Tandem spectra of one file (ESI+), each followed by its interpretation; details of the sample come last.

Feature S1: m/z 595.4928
184.0732 6; 463.3752 3; 496.3426 33; 522.3553 17; 536.2885 8; 541.4686 3; 559.4714 13 <C36H63O4+ (loss of 2 H2O)>; 560.4750 16; 577.4817 100 <C36H65O5+ (loss of H2O)>; 595.4934 14 <C36H67O6+ precursor>
Which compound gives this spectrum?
Tentative composition C36H67O6+. It comes off at 106 s.

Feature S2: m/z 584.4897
375.3646 5 <C26H47O+>; 391.3563 10 <C26H47O2+>; 407.3159 9; 497.3410 9; 521.4194 8 <C32H57O5+ (loss of C2H9NO)>; 531.4422 29 <C34H59O4+ (loss of 2 H2O + NH3)>; 549.4517 100 <C34H61O5+ (loss of H2O + NH3)>; 566.3882 5; 567.4634 40 <C34H63O6+ (loss of NH3)>; 584.4886 29 <C34H66NO6+ precursor>
Annotation?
Likely formula C34H62O6 ([M+NH4]+, ion C34H66NO6+). Confidence 0.89. It comes off at 92 s.
Chance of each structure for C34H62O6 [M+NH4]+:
  murisolinone, CCCCCCCCCCCC(O)C1CCC(C(O)CCCCCCCCCCC2CC(CC(C)=O)C(=O)O2)O1 (43%)
  none of these (57%)

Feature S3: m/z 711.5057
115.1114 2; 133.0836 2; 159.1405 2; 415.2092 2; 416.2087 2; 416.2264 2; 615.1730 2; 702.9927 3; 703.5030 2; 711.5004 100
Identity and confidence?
No confident formula. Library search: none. It comes off at 62 s.

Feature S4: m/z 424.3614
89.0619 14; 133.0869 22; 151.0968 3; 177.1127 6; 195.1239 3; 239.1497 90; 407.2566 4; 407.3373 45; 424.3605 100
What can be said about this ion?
Neutral losses: NH3 to 407.3373. Low-mass fragments fit 133.0869 C6H13O3+. Possible markers: 133.0869 (polyethylene glycol unit). No confident formula. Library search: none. It comes off at 102 s.

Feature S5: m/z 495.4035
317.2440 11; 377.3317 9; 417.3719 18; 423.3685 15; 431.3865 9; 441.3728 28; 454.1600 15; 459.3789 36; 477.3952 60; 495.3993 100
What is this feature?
Neutral losses: H2O to 477.3952, 3 H2O to 441.3728, CH2O2 + H2O to 431.3865. No confident formula. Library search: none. It comes off at 89 s.

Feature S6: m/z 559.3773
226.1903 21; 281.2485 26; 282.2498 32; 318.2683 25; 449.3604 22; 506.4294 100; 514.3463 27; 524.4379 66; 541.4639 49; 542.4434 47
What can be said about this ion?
No confident formula. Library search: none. It comes off at 115 s.

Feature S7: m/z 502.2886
104.1071 7 <C5H14NO+>; 339.2866 17 <C19H40NaO3+>; 379.2818 5 <C21H40NaO4+>; 401.1980 6; 441.2425 18; 443.2547 95; 449.3795 4; 459.2483 100 <C21H41NaO7P+ (loss of C2H5N)>; 461.2268 4; 485.3025 14
Best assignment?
Likely the lipid LPE 18:1 (C23H46NO7P, [M+Na]+). Confidence 0.77. It comes off at 112 s.

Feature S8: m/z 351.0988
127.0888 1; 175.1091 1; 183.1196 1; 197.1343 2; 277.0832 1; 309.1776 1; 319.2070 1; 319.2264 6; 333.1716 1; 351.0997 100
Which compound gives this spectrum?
The ion is C19H20KO4+. Another ion of the same compound would help confirm this. It comes off at 64 s.

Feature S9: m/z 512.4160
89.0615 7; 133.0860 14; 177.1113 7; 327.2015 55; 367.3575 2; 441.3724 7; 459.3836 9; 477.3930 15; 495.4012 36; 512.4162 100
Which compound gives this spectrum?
Tentative composition C26H58NO8+. The call may need more than this one scan. It comes off at 94 s.

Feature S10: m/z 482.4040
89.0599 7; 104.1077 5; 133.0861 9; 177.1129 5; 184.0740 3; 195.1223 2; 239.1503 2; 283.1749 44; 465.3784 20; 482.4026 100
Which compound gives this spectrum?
Neutral losses: NH3 to 465.3784. Low-mass fragments fit 104.1077 C5H14NO+, 89.0599 C4H9O2+. Possible markers: 89.0599 (polyethylene glycol unit). No confident formula. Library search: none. It comes off at 128 s.

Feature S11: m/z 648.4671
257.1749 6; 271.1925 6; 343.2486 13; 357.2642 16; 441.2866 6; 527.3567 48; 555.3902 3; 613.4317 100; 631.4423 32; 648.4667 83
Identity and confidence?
Neutral losses: NH3 to 631.4423, H2O + NH3 to 613.4317. No confident formula. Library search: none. It comes off at 93 s.

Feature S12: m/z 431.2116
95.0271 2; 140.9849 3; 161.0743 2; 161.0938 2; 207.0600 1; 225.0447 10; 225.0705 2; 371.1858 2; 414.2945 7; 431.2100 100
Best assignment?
No confident formula. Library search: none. It comes off at 96 s.

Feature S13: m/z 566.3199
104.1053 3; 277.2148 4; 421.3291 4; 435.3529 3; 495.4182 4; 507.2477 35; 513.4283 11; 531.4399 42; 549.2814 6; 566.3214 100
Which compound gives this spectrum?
Tentative composition C28H50NNaO7P+. Another ion of the same compound would help confirm this. It comes off at 87 s.

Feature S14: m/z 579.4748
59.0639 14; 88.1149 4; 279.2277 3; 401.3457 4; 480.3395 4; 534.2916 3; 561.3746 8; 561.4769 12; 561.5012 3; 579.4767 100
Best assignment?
No confident formula. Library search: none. It comes off at 115 s.

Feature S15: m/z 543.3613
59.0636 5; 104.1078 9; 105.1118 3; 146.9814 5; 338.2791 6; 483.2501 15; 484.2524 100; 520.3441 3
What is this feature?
Tentative composition C28H51N2O8+. Another ion of the same compound would help confirm this. It comes off at 80 s.

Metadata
Species: Homo sapiens
Clinical group: Sudden Infant Death Syndrome
Method: positive mode
Material: postmortem serum
Dataset: Metabolomics Workbench ST000673 - GNPS - Lipidomics in (SIDS) Sudden Infant Death Syndrome
Accession: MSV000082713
